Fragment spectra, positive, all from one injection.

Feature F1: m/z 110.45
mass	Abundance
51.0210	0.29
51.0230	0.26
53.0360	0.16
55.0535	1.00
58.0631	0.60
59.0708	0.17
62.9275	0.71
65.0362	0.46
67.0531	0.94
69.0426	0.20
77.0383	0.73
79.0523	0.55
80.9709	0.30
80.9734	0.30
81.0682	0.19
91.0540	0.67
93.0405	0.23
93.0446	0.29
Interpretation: No confident match or formula. Elutes at 24.7 min.

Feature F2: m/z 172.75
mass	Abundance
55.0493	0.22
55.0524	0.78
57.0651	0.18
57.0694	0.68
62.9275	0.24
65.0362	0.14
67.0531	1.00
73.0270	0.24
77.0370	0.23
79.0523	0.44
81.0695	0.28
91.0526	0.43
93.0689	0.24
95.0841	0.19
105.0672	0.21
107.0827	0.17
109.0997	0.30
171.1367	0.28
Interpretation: No confident match or formula. Elutes at 24.7 min.

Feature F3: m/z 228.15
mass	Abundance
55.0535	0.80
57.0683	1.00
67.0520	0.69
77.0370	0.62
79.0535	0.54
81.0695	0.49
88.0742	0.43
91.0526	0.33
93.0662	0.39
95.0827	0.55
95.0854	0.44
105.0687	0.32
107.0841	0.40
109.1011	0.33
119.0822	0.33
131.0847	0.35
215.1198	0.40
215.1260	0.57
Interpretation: Low-mass fragments fit 109.1011 C8H13+, 95.0854 C7H11+, 81.0695 C6H9+. Elutes at 24.7 min.

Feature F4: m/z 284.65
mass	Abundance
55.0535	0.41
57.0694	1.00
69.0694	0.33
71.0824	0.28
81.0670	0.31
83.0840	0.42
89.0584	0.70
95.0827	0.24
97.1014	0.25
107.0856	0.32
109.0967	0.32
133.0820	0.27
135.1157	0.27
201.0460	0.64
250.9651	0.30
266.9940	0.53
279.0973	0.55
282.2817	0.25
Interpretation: Unassigned. Elutes at 24.7 min.

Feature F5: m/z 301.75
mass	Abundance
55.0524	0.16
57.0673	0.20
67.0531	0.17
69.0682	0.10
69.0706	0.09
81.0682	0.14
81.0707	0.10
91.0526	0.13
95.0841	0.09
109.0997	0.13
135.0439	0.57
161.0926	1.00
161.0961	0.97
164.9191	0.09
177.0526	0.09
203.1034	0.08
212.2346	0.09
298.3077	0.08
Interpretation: No annotation. Elutes at 24.7 min.

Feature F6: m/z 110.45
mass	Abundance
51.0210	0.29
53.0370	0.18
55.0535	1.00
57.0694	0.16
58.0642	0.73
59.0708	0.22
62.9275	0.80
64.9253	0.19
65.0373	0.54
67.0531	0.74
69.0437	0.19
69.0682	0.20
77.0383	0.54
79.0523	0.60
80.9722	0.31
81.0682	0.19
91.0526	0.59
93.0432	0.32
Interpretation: Not annotated. Elutes at 24.7 min.

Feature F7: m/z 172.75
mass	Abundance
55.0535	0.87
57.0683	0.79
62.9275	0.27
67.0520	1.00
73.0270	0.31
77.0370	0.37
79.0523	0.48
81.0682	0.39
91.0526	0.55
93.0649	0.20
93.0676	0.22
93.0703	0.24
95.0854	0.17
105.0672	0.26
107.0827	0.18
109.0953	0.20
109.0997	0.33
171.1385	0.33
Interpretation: Unknown. Elutes at 24.7 min.

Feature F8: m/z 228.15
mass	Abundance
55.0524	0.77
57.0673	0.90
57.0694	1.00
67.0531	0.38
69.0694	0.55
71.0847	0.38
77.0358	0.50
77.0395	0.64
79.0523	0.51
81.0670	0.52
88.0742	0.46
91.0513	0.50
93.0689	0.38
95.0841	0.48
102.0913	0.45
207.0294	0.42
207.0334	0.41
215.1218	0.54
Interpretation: No annotation. Elutes at 24.7 min.

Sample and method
Organism listed for the study: Water
Method: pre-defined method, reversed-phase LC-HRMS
Material: river water passive sampler extract
